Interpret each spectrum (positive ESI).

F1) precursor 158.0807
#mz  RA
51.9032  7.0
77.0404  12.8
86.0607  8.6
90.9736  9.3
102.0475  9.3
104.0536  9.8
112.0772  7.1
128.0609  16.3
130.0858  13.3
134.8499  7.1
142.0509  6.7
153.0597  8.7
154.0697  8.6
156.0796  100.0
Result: Likely formula C7H11NO3 ([M+H]+, ion C7H12NO3+). Much of the strong signal is not assigned to this ion. RT = 12.4 min

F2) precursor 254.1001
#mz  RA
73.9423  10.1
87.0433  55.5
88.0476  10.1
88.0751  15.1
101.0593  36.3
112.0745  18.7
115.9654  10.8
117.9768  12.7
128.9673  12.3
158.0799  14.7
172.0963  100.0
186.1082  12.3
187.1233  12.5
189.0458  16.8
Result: Tentatively 2-[acetyl(2-acetyloxyethyl)amino]ethyl acetate, CC(=O)OCCN(CCOC(C)=O)C(C)=O (C10H17NO5, [M+Na]+). A better scan would help confirm this. RT = 11.9 min.
Peak formulas, by exact mass: 87.0433: C4H7O2+; 88.0751: C4H10NO+; 101.0593: C5H9O2+; 117.9768: C2NO5+
Structure candidates for C10H17NO5 [M+Na]+, most likely first: 0.59 2-[acetyl(2-acetyloxyethyl)amino]ethyl acetate, CC(=O)OCCN(CCOC(C)=O)C(C)=O; 0.41 other

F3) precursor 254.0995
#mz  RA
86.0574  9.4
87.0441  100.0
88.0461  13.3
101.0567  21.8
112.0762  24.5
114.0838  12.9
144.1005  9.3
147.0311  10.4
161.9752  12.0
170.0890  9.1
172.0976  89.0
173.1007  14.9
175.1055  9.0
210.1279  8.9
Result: Tentatively 2-[acetyl(2-acetyloxyethyl)amino]ethyl acetate, CC(=O)OCCN(CCOC(C)=O)C(C)=O (C10H17NO5, [M+Na]+). A better scan would help confirm this. RT = 12.4 min.
Peak formulas, by exact mass: 87.0441: C4H7O2+; 112.0762: C6H10NO+; 144.1005: C7H14NO2+; 172.0976: C8H14NO3+ (loss of C2H3NaO2)
Structure candidates for C10H17NO5 [M+Na]+, most likely first: 0.59 2-[acetyl(2-acetyloxyethyl)amino]ethyl acetate, CC(=O)OCCN(CCOC(C)=O)C(C)=O; 0.41 other

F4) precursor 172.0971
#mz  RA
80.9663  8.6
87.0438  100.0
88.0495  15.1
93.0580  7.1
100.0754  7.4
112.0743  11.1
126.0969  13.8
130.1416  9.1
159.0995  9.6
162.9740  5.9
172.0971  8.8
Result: The ion is C8H14NO3+. A better scan would help confirm this. RT = 11.9 min.
Peak formulas, by exact mass: 87.0438: C4H7O2+ (loss of C4H7NO); 100.0754: C5H10NO+ (loss of C3H4O2); 112.0743: C6H10NO+ (loss of C2H4O2); 172.0971: precursor

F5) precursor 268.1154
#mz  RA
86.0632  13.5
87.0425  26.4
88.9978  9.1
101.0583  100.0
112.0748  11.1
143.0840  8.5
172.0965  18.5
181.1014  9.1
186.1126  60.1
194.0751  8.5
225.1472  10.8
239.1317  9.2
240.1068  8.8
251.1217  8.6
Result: By mass alone: 87.0425 C4H7O2+. RT = 11.8 min

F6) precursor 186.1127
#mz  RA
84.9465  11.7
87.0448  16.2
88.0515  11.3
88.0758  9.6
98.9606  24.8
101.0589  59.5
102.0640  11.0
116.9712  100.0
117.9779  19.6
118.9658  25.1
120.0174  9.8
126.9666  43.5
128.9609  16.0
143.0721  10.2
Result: Best ion formula, uncertain: C9H16NO3+. This spectrum alone may not be enough to confirm it. Much of the strong signal is not assigned to this ion. RT = 11.8 min

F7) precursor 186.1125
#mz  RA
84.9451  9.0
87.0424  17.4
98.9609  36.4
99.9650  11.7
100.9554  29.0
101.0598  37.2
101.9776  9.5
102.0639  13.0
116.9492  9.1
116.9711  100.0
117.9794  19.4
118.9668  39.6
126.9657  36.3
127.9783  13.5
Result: Best ion formula, uncertain: C9H16NO3+. This spectrum alone may not be enough to confirm it. Much of the strong signal is not assigned to this ion. RT = 12.3 min

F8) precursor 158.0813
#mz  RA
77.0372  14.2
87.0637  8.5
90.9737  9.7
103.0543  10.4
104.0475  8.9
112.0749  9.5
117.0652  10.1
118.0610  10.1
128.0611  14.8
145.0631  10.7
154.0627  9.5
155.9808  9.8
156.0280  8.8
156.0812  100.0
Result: Best ion formula, uncertain: C7H12NO3+. A better scan would help confirm this. Much of the strong signal is not assigned to this ion. RT = 11.9 min

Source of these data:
Source given for the study: environmental samples
Instrument: maXis
Preparation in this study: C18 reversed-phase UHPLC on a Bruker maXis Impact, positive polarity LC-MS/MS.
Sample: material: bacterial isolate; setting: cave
Study: Cave Bacteria Metabolic Profiling
Keywords: Cave Bacteria
